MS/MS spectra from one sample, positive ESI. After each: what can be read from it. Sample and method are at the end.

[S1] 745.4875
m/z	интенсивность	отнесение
728.4020	21.23
727.6826	10.02
726.5391	1.76
725.5042	1.15
689.3090	3.71
687.4634	1.13
672.2029	10.08
560.2681	1.35
219.0879	100.00	C10H11N4O2+
203.0486	6.43
Assignment: Ion C44H65N4O6+, likely [M+NH4]+ of C44H61N3O6; structure open. Another ion of the same compound would help confirm this. Estimated probability 0.71. Retention 11.0 min.

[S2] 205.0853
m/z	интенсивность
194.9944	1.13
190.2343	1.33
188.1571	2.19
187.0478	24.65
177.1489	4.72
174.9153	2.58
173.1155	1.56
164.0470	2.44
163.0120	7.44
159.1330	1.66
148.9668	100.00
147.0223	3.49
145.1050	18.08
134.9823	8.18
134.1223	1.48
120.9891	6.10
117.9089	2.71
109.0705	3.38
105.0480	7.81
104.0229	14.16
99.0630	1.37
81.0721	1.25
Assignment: Tentative composition C12H13O3+. This scan alone may not settle the call. Some main peaks are unassigned, so the spectrum may be mixed. Retention 11.1 min.

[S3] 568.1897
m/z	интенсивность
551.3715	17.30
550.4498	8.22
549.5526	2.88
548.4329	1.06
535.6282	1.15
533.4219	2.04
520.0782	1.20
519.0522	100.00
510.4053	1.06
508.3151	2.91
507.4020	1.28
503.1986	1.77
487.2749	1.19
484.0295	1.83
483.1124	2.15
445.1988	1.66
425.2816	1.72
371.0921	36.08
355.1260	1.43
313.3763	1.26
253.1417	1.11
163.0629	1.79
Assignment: Reads as siloxane background ion. This scan alone may not settle the call. Estimated probability 0.93. Retention 11.1 min.

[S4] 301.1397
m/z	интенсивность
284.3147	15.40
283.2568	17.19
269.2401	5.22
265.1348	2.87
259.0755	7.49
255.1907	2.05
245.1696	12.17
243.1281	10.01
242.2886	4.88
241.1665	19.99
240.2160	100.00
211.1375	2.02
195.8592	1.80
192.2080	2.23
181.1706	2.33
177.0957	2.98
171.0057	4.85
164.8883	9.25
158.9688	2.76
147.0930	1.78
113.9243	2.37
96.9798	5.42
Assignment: Composition C16H22NaO4+; not identified further. Another ion of the same compound would help confirm this. Retention 11.5 min.

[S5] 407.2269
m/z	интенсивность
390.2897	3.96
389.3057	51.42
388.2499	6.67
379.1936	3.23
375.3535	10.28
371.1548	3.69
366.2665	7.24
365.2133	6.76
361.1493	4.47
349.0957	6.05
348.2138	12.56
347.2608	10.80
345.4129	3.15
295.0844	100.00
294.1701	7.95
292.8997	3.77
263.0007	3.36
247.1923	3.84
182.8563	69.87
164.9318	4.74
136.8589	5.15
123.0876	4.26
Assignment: Composition C20H39O4S2+; not identified further. This scan alone may not settle the call. Some main peaks are unassigned, so the spectrum may be mixed. Retention 11.5 min.

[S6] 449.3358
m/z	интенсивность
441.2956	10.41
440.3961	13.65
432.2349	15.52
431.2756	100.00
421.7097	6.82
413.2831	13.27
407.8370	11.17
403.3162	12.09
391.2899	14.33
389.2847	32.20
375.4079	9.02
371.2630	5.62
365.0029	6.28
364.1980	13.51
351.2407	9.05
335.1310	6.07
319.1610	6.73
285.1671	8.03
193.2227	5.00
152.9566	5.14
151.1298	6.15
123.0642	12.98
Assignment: Tentative composition C26H45N2O4+. This scan alone may not settle the call. Some main peaks are unassigned, so the spectrum may be mixed. Retention 11.6 min.

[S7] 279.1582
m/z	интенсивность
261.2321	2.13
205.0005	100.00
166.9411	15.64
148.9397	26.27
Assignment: Tentative composition C16H23O4+. Some main peaks are unassigned, so the spectrum may be mixed. Retention 11.6 min.

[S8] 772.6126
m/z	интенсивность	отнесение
341.3413	1.24
297.3127	1.24
221.1378	2.78
177.1118	27.93	C8H17O4+
175.0957	2.62
135.1010	2.21
133.0856	100.00	C6H13O3+
131.0699	4.43	C6H11O3+
125.1322	1.60
117.0907	13.32	C6H13O2+
113.1322	1.41
111.1165	7.47	C8H15+
99.1165	1.31
97.1008	8.54	C7H13+
Assignment: Tentatively CCCCCCCCCCCCCCCCCCOCCOCCOCCOCCOCCOCCOCCOCCOCCOCCOCCO or a related isomer (C40H82O12, [M+NH4]+). Estimated probability 0.60. Retention 11.8 min.
Candidates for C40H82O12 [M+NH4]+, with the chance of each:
0.60 CCCCCCCCCCCCCCCCCCOCCOCCOCCOCCOCCOCCOCCOCCOCCOCCOCCO
0.40 none of these

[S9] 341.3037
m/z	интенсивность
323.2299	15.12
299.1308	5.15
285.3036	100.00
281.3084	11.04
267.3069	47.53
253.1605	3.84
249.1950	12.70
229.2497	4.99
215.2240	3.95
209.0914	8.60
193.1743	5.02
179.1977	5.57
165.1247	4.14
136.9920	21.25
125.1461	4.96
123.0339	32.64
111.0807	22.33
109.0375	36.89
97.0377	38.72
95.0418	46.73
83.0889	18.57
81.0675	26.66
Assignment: Tentative composition C21H41O3+. Some main peaks are unassigned, so the spectrum may be mixed. Retention 11.9 min.

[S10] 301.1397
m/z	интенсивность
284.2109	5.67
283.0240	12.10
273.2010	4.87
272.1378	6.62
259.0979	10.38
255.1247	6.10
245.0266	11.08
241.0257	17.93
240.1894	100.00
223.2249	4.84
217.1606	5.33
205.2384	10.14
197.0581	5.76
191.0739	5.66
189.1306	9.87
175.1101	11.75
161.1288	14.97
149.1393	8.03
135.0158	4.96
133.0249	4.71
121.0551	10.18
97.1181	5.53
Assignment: Composition C16H22NaO4+; not identified further. This scan alone may not settle the call. Retention 12.0 min.

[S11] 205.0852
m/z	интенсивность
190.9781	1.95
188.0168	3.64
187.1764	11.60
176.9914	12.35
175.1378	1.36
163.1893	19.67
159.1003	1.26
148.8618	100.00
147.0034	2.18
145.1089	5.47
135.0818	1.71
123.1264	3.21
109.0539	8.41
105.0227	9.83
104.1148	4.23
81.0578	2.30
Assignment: Composition C12H13O3+; not identified further. This scan alone may not settle the call. Some main peaks are unassigned, so the spectrum may be mixed. Retention 12.0 min.

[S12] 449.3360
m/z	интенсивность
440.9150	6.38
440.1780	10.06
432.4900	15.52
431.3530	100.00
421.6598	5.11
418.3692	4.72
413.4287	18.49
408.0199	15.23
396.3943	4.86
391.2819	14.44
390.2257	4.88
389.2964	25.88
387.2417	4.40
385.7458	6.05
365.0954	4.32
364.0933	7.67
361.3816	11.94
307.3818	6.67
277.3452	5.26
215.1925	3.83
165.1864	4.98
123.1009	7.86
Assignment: Tentative composition C26H45N2O4+. This scan alone may not settle the call. Some main peaks are unassigned, so the spectrum may be mixed. Retention 12.1 min.

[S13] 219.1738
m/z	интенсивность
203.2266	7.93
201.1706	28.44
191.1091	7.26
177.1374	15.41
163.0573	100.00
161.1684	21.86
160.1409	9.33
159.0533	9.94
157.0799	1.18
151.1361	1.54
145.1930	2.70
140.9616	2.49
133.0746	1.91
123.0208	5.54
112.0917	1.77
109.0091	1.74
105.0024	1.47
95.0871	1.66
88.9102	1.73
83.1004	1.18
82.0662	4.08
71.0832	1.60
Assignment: Tentative composition C15H23O+. This scan alone may not settle the call. Some main peaks are unassigned, so the spectrum may be mixed. Retention 12.4 min.

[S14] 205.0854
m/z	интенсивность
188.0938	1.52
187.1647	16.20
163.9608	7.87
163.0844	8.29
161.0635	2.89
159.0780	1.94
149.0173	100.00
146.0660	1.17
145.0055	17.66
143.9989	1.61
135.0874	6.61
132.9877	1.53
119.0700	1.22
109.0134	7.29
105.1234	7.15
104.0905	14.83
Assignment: Tentative composition C12H13O3+. This scan alone may not settle the call. Some main peaks are unassigned, so the spectrum may be mixed. Retention 12.5 min.

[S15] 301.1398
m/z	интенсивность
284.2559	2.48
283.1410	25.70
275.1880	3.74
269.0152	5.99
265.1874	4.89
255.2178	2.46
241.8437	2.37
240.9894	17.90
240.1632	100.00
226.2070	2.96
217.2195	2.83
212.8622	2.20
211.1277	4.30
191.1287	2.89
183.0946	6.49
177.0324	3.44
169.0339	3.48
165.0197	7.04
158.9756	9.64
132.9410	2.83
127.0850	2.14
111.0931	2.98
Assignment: Tentative composition C16H22NaO4+. This scan alone may not settle the call. Retention 12.7 min.

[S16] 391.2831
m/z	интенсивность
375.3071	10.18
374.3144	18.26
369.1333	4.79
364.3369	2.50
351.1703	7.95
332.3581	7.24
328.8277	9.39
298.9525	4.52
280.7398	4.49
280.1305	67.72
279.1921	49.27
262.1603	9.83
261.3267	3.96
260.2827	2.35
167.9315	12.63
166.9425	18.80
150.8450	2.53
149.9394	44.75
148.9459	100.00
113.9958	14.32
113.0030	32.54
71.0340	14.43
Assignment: Tentative composition C24H39O4+. Some main peaks are unassigned, so the spectrum may be mixed. Retention 12.8 min.

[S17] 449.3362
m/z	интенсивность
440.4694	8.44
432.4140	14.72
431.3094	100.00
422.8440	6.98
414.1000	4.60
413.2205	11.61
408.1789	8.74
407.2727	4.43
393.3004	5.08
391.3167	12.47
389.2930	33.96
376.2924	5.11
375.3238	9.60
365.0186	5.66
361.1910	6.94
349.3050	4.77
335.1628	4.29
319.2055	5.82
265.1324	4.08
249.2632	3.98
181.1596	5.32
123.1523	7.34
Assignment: Tentative composition C26H45N2O4+. This scan alone may not settle the call. Some main peaks are unassigned, so the spectrum may be mixed. Retention 12.9 min.

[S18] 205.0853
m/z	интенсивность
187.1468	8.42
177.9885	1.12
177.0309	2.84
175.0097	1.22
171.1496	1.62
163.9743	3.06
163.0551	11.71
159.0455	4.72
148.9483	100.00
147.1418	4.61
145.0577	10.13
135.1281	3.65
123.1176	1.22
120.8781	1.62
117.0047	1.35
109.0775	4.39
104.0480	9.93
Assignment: Tentative composition C12H13O3+. This scan alone may not settle the call. Some main peaks are unassigned, so the spectrum may be mixed. Retention 12.9 min.

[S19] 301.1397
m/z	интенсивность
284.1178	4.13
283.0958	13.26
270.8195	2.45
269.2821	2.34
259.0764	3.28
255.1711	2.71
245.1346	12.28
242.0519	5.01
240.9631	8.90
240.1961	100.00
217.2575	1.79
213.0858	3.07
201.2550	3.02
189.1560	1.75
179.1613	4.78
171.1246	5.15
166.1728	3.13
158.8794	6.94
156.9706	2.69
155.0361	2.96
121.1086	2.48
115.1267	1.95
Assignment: Composition C16H22NaO4+; not identified further. This scan alone may not settle the call. Retention 13.1 min.

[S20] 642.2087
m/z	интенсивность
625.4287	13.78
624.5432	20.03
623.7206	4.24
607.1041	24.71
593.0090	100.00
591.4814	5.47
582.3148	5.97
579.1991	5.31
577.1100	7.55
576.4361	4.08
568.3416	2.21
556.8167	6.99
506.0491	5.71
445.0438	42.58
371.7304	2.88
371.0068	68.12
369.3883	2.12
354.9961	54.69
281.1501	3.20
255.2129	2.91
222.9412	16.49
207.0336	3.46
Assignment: Reads as siloxane background ion. This scan alone may not settle the call. Estimated probability 0.93. Retention 13.1 min.

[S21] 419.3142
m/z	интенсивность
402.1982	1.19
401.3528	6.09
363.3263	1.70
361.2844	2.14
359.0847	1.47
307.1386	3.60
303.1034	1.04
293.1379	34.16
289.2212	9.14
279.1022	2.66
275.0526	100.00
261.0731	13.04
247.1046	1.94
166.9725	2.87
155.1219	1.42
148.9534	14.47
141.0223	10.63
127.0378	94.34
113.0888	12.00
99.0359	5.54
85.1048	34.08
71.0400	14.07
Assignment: Composition C26H43O4+; not identified further. This scan alone may not settle the call. Some main peaks are unassigned, so the spectrum may be mixed. Retention 13.3 min.

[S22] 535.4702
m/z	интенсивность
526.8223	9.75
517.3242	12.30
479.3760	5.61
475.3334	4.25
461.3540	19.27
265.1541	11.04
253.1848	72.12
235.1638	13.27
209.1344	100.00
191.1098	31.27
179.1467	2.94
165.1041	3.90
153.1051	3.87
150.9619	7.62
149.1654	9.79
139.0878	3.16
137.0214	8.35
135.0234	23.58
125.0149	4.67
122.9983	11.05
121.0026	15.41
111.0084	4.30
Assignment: Composition C34H63O4+; not identified further. This scan alone may not settle the call. Retention 13.6 min.

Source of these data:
Acquired on: LTQ Velos ETD
This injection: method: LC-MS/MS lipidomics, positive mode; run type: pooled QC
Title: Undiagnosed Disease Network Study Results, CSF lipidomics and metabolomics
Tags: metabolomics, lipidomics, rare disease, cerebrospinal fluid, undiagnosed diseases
